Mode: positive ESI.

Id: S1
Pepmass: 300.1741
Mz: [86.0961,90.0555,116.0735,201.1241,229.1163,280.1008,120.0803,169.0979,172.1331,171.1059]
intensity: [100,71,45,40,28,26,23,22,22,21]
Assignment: Small ions: 172.1331 C9H18NO2+, 120.0803 C8H10N+, 86.0961 C5H12N+. Eluted at 2.9 min.

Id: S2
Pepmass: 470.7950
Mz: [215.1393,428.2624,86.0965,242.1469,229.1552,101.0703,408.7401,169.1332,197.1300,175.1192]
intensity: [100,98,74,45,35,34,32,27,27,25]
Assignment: Small ions: 169.1332 C9H17N2O+, 101.0703 C4H9N2O+, 86.0965 C5H12N+. Eluted at 2.9 min.

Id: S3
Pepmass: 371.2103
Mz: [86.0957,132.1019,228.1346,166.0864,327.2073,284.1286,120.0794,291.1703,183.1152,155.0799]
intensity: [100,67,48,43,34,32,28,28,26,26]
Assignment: Small ions: 166.0864 C9H12NO2+, 132.1019 C6H14NO2+, 86.0957 C5H12N+. Eluted at 3.0 min.

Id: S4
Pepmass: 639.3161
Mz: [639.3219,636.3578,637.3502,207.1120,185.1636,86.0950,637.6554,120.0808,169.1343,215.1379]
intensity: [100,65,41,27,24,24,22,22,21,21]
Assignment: Small ions: 120.0808 C8H10N+. Eluted at 3.2 min.

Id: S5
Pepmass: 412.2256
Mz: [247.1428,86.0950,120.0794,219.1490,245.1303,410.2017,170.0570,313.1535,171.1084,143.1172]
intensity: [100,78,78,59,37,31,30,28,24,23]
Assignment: Unassigned. Eluted at 3.3 min.

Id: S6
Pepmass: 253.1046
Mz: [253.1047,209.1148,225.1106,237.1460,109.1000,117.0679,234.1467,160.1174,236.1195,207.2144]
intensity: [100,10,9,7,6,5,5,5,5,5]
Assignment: Precursor loses CO2 to 209.1148. Eluted at 3.5 min.

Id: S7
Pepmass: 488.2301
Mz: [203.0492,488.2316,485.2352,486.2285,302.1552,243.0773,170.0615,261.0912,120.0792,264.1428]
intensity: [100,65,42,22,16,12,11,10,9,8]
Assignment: No confident match or formula. Eluted at 3.7 min.

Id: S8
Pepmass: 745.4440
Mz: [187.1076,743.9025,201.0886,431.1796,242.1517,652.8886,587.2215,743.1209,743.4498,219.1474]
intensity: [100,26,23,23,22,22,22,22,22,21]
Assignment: No annotation. Eluted at 3.7 min.

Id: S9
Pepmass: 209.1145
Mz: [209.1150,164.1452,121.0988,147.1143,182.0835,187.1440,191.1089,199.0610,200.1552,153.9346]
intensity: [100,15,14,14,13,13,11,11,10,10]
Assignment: Tentative composition C10H18NaO3+. Eluted at 3.8 min.

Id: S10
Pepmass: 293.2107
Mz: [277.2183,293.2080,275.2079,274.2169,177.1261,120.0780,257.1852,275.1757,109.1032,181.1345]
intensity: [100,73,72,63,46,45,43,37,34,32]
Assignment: Tentative composition C18H29O3+. Eluted at 4.2 min.

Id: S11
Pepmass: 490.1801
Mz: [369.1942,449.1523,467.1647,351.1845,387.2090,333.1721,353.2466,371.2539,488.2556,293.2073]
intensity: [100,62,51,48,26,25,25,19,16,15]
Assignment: Not annotated. Eluted at 4.3 min.

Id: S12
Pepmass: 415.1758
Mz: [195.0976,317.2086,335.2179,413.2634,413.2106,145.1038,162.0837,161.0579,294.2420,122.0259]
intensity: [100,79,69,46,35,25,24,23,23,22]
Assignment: Precursor loses SO3 to 335.2179. Eluted at 4.4 min.

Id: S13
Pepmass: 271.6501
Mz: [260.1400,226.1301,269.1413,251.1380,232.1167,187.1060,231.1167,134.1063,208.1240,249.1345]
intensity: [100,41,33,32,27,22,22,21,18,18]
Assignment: No annotation. Eluted at 4.5 min.

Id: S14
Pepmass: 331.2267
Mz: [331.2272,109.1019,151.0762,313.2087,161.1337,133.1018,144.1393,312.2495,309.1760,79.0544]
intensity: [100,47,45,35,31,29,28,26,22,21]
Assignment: Tentative composition C21H31O3+. Eluted at 4.5 min.

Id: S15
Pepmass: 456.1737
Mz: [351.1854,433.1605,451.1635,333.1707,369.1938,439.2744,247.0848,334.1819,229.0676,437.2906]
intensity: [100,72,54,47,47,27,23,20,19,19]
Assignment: No annotation. Eluted at 5.0 min.

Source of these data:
Organism: Mus musculus
Instrument: maXis
Run details: extract: ethanol-water (9:1); strain: C57Bl/6; time: 11 months; treatment: high-fat diet; method: reverse phase C18, ESI positive, maXis Impact HD; antibiotics: none; health: HCC; material: feces
Project: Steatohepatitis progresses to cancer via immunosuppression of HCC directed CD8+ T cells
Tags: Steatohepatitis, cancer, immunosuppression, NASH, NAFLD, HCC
